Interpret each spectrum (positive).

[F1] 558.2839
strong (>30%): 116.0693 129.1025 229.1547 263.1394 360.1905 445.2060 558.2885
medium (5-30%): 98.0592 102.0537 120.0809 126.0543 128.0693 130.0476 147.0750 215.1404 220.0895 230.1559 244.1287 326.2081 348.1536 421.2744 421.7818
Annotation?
Ion C26H41N5NaO7+, likely [M+Na]+ of C26H41N5O7; structure open. Another ion of the same compound would help confirm this. Retention 6.1 min.
Assigned peaks: 558.2885 C26H41N5NaO7+ (precursor) | 147.0750 C5H11N2O3+ | 129.1025 C6H13N2O+ | 126.0543 C6H8NO2+ | 116.0693 C5H10NO2+ | 102.0537 C4H8NO2+ | 98.0592 C5H8NO+

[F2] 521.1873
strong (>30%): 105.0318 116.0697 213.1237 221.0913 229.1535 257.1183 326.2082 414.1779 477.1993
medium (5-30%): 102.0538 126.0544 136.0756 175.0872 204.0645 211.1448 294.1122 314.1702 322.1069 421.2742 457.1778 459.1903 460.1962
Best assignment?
Mass differences fit CO2 to 477.1993. By mass alone: 116.0697 C5H10NO2+, 102.0538 C4H8NO2+. Retention 6.1 min.

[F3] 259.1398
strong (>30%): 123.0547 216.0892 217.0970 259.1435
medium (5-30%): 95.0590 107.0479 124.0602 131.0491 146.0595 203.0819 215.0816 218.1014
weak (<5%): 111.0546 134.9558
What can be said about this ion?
[M+H]+ of C15H18N2O2; best candidate, uncertain: lumizinone A, CC(C)Cc1ncc(Cc2ccc(O)cc2)[nH]c1=O. A better scan would help confirm this. Retention 6.2 min.
Structure candidates for C15H18N2O2 [M+H]+, most likely first: lumizinone A, CC(C)Cc1ncc(Cc2ccc(O)cc2)[nH]c1=O (0.62) | not listed (0.38)
Assigned peaks: 259.1435 C15H19N2O2+ (precursor) | 217.0970 C12H13N2O2+ | 215.0816 C12H11N2O2+ | 203.0819 C11H11N2O2+ | 146.0595 C9H8NO+ | 131.0491 C9H7O+ | 123.0547 C6H7N2O+ | 111.0546 C5H7N2O+ | 107.0479 C7H7O+ | 95.0590 C5H7N2+

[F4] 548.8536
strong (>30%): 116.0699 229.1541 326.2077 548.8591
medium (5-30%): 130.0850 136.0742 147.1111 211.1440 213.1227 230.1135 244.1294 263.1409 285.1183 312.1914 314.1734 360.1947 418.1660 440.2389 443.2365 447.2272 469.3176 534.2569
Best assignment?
By mass alone: 116.0699 C5H10NO2+. Retention 6.0 min.

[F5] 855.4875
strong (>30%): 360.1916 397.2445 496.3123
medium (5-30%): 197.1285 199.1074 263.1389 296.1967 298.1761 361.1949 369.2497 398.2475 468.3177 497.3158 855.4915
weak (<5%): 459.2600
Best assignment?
Tentatively CC(C)C(NC(=O)C(NC(=O)C1CCCN1C(=O)C(N)C(C)O)C(C)C)C(=O)NC(C(=O)N1CCCC1C(=O)N1CCCC1C(=O)NC(Cc1ccccc1)C(=O)O)C(C)C or a related isomer (C43H66N8O10, [M+H]+). Class: Polypeptides. Retention 6.0 min.
Structure candidates for C43H66N8O10 [M+H]+, most likely first: CC(C)C(NC(=O)C(NC(=O)C1CCCN1C(=O)C(N)C(C)O)C(C)C)C(=O)NC(C(=O)N1CCCC1C(=O)N1CCCC1C(=O)NC(Cc1ccccc1)C(=O)O)C(C)C (0.62) | not listed (0.38)
Assigned peaks: 855.4915 C43H67N8O10+ (precursor) | 199.1074 C9H15N2O3+ | 197.1285 C10H17N2O2+

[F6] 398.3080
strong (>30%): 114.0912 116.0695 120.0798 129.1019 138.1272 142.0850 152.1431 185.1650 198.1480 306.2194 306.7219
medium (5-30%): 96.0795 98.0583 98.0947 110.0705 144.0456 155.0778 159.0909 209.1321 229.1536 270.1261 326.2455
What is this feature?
By mass alone: 152.1431 C10H18N+, 116.0695 C5H10NO2+, 98.0947 C6H12N+. Retention 5.9 min.

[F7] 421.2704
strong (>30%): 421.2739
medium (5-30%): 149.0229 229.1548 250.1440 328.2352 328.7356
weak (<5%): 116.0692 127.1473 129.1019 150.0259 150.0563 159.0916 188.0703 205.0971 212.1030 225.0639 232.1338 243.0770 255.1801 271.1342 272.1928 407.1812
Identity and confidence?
By mass alone: 127.1473 C9H19+, 116.0692 C5H10NO2+. Retention 6.1 min.

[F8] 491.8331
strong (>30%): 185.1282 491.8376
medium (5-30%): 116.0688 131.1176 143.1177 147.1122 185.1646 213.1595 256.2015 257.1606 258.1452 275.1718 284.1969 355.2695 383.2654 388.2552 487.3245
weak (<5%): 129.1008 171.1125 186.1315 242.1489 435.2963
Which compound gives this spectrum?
By mass alone: 116.0688 C5H10NO2+. Retention 6.1 min.

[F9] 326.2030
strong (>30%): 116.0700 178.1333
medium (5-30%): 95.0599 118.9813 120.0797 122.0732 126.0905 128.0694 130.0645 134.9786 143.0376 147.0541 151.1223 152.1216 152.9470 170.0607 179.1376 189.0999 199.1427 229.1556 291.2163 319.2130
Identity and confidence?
Best ion formula, uncertain: C16H28N3O4+. A better scan would help confirm this. Retention 6.1 min.
Assigned peaks: 199.1427 C10H19N2O2+ | 178.1333 C10H16N3+ | 170.0607 C11H8NO+ | 151.1223 C9H15N2+ | 147.0541 C8H7N2O+ | 130.0645 C9H8N+ | 128.0694 C6H10NO2+ | 126.0905 C7H12NO+ | 116.0700 C5H10NO2+ | 95.0599 C5H7N2+

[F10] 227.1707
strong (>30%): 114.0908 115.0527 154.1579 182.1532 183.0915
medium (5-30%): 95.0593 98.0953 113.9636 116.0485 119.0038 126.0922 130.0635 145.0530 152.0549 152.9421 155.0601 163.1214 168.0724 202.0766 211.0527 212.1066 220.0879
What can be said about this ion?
Possibly a dimer of the ion at 114.0908. By mass alone: 154.1579 C10H20N+. Retention 5.9 min.

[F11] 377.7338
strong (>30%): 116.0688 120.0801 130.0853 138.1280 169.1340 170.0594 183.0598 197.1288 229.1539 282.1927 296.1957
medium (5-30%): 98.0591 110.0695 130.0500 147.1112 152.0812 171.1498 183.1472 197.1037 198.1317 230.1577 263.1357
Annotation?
By mass alone: 138.1280 C9H16N+, 116.0688 C5H10NO2+. Retention 6.1 min.

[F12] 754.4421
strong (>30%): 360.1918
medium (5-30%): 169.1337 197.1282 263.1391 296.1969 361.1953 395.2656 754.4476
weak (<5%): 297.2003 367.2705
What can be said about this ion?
Ion C39H60N7O8+, likely [M+H]+ of C39H59N7O8; structure open. Class: Polypeptides. Retention 6.0 min.
Structure candidates for C39H59N7O8 [M+H]+, most likely first: CC(C)C(N)C(=O)N1CCCC1C(=O)NC(C(=O)NC(C(=O)N1CCCC1C(=O)N1CCCC1C(=O)NC(Cc1ccccc1)C(=O)O)C(C)C)C(C)C (in silico) (0.12) | not listed (0.88)
Assigned peaks: 754.4476 C39H60N7O8+ (precursor) | 197.1282 C10H17N2O2+ | 169.1337 C9H17N2O+

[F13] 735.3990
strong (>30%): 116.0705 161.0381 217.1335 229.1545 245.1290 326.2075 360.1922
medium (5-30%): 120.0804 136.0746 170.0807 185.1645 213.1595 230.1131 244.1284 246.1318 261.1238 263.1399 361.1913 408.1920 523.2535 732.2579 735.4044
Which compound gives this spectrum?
Tentatively CC(C)CC(N)C(=O)NC(C(=O)NC(Cc1ccc(O)cc1)C(=O)N1CCCC1C(=O)NC(Cc1ccccc1)C(=O)N1CCCC1C(=O)O)C(C)C or a related isomer (C39H54N6O8, [M+H]+). Class: Polypeptides. Retention 5.9 min.
Structure candidates for C39H54N6O8 [M+H]+, most likely first: CC(C)CC(N)C(=O)NC(C(=O)NC(Cc1ccc(O)cc1)C(=O)N1CCCC1C(=O)NC(Cc1ccccc1)C(=O)N1CCCC1C(=O)O)C(C)C (0.29) | not listed (0.71)
Assigned peaks: 735.4044 C39H55N6O8+ (precursor) | 244.1284 C10H18N3O4+ | 230.1131 C9H16N3O4+ | 229.1545 C11H21N2O3+ | 217.1335 C13H17N2O+ | 213.1595 C11H21N2O2+ | 185.1645 C10H21N2O+ | 170.0807 C8H12NO3+ | 136.0746 C8H10NO+ | 116.0705 C5H10NO2+

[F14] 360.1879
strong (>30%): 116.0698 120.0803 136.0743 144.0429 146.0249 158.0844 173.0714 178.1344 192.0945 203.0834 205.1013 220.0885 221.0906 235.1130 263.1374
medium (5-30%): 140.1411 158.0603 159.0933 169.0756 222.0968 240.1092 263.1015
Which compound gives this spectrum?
By mass alone: 140.1411 C9H18N+, 116.0698 C5H10NO2+. Ranked ion formulas (unconfirmed): C19H26N3O4+ 0.13. Retention 6.0 min.

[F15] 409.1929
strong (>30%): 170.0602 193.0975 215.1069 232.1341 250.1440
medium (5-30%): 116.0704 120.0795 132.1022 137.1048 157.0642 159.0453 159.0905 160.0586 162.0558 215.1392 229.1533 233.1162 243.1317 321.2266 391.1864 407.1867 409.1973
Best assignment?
Ion C20H29N2O7+, likely [M+H]+ of C20H28N2O7; structure open. A better scan would help confirm this. Retention 6.0 min.
Assigned peaks: 409.1973 C20H29N2O7+ (precursor) | 391.1864 C20H27N2O6+ | 250.1440 C14H20NO3+ | 243.1317 C11H19N2O4+ | 233.1162 C14H17O3+ | 232.1341 C14H18NO2+ | 229.1533 C11H21N2O3+ | 215.1392 C10H19N2O3+ | 215.1069 C14H15O2+ | 193.0975 C10H13N2O2+ | 170.0602 C11H8NO+ | 162.0558 C9H8NO2+ | 160.0586 C6H10NO4+ | 159.0905 C10H11N2+ | 157.0642 C11H9O+ | 137.1048 C8H13N2+ | 132.1022 C6H14NO2+ | 116.0704 C5H10NO2+

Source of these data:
Sample origin: Photorhabdus or Xenorhabdus
MS platform: impact
Preparation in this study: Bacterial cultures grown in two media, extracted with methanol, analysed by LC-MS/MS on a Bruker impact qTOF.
Extract: methanol
Material: bacterial culture extract
Method: Bruker impact qTOF LC-MS/MS
Study: PhotoXeno Thai screen
Tags: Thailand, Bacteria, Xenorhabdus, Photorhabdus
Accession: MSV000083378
